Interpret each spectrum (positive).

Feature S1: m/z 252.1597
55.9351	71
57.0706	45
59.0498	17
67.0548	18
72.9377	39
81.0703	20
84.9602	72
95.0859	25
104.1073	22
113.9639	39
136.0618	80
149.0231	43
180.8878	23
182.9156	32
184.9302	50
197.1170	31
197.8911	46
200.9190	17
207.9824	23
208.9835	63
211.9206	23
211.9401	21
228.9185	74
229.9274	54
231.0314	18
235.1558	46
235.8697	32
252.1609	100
Best ion formula, uncertain: C14H22NO3+. Much of the strong signal is not assigned to this ion. tR 1.5 min.

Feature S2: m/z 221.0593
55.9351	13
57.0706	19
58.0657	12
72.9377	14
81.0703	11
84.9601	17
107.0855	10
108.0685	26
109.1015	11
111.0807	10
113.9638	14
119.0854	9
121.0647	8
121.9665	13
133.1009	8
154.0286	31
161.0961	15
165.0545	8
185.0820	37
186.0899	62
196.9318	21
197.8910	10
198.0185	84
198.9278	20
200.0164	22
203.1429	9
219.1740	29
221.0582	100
Best ion formula, uncertain: C10H10ClN4+. This spectrum alone may not be enough to confirm it. tR 1.5 min.

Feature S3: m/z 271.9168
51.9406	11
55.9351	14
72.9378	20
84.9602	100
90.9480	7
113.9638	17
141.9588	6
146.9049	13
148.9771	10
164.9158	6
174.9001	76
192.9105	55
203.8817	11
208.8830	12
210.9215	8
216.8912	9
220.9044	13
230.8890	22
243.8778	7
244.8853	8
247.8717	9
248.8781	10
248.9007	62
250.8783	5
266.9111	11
Reads as inorganic or metal-containing ion. tR 1.5 min.

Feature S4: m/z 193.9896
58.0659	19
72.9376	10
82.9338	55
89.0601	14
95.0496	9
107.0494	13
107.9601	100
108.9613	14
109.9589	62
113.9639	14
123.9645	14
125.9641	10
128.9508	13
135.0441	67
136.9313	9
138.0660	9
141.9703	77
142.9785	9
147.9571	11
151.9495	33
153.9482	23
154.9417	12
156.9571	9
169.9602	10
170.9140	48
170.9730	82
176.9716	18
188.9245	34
Reads as inorganic or metal-containing ion. tR 1.5 min.

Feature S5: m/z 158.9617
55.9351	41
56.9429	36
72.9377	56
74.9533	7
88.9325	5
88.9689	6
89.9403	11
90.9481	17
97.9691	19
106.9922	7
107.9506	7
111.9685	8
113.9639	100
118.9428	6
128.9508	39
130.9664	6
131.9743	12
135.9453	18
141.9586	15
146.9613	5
Reads as inorganic or metal-containing ion. tR 1.5 min.

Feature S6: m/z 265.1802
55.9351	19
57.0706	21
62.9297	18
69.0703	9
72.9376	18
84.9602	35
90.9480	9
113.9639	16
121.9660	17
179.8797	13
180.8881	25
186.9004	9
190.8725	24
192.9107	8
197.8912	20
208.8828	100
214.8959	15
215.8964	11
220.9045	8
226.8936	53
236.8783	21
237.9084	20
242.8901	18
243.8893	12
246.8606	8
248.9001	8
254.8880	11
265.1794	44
Reads as inorganic or metal-containing ion. tR 1.5 min.

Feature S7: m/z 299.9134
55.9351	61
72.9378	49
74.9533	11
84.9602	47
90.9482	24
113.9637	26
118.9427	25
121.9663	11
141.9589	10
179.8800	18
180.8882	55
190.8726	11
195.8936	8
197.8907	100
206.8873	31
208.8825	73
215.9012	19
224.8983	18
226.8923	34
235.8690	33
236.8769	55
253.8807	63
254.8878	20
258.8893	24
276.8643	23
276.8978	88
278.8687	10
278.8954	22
Reads as inorganic or metal-containing ion. tR 1.5 min.

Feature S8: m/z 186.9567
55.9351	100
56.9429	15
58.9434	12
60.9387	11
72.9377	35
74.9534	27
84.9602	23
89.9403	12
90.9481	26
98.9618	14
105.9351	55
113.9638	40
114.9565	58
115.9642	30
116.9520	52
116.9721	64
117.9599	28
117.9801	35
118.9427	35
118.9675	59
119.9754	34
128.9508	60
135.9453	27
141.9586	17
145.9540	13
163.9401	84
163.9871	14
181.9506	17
Reads as inorganic or metal-containing ion. tR 1.5 min.

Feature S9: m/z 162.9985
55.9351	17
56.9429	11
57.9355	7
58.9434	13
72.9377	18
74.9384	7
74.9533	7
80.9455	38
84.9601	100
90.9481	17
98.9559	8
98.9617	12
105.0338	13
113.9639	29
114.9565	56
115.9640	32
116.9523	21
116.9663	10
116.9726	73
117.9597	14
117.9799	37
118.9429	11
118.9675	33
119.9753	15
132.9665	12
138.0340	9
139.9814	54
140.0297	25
Reads as inorganic or metal-containing ion. tR 1.5 min.

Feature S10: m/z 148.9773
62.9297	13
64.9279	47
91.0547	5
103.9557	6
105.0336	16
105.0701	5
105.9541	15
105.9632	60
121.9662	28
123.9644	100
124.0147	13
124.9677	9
Reads as inorganic or metal-containing ion. tR 1.5 min.

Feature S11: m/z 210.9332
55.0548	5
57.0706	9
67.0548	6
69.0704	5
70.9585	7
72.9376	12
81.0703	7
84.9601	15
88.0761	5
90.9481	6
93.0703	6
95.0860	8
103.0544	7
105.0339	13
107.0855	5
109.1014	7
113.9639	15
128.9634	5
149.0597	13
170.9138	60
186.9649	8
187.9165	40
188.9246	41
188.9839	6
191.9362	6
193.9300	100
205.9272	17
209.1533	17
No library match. No formula scored well. tR 1.5 min.

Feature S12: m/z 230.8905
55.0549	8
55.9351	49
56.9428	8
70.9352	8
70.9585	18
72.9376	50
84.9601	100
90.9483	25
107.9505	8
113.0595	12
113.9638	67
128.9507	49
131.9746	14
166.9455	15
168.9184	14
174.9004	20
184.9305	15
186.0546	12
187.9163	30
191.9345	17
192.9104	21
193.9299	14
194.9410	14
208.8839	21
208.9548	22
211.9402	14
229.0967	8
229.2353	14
Reads as inorganic or metal-containing ion. tR 1.5 min.

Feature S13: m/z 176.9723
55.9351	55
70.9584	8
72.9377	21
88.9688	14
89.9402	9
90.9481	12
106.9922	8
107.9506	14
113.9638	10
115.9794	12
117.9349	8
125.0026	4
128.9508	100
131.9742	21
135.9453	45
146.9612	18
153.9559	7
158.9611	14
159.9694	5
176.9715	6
Reads as inorganic or metal-containing ion. tR 1.5 min.

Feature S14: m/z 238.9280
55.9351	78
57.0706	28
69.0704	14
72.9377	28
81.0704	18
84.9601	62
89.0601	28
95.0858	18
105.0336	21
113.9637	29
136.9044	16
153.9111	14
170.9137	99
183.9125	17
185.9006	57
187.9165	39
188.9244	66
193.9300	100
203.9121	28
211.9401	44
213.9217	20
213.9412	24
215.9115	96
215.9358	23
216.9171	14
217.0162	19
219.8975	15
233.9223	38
Reads as inorganic or metal-containing ion. tR 1.5 min.

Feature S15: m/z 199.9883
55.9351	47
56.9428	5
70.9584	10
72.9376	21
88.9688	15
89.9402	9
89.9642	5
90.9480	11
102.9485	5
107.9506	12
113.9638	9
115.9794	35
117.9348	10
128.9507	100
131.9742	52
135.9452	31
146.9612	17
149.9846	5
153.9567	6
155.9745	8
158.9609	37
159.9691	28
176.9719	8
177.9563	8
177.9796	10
Reads as inorganic or metal-containing ion. tR 1.5 min.

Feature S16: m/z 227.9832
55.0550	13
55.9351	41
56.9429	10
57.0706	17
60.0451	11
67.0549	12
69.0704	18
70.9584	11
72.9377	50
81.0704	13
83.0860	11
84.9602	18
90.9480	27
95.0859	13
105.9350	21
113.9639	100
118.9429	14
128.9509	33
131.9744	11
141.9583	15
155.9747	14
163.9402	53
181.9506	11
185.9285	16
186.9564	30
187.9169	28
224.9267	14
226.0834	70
Reads as inorganic or metal-containing ion. tR 1.5 min.

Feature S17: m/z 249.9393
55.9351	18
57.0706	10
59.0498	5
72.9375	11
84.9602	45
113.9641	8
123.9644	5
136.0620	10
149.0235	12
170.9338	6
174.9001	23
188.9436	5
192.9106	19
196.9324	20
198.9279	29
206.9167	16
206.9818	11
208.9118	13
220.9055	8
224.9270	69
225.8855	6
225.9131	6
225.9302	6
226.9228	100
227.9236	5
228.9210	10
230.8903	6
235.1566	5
Reads as inorganic or metal-containing ion. tR 1.5 min.

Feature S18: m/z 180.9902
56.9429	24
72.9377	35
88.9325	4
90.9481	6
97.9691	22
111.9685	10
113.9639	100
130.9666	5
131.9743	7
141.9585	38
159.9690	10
Reads as inorganic or metal-containing ion. tR 1.5 min.

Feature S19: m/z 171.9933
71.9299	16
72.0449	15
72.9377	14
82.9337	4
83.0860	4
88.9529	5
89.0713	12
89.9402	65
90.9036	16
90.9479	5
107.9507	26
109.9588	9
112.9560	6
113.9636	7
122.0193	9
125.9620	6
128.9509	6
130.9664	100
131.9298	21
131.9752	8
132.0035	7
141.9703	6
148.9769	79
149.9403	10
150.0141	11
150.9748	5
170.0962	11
Reads as inorganic or metal-containing ion. tR 1.5 min.

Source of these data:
Mass spectrometer: Q Exactive Plus
Preparation in this study: Tissue homogenized in water, extracted with 50% methanol then 3:1 dichloromethane-methanol; C8 reverse-phase LC, Q Exactive Plus, positive mode data-dependent MS2.
Study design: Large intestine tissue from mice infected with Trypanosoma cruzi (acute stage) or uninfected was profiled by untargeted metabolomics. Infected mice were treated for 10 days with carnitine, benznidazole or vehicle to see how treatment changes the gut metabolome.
Run type: standard
Method: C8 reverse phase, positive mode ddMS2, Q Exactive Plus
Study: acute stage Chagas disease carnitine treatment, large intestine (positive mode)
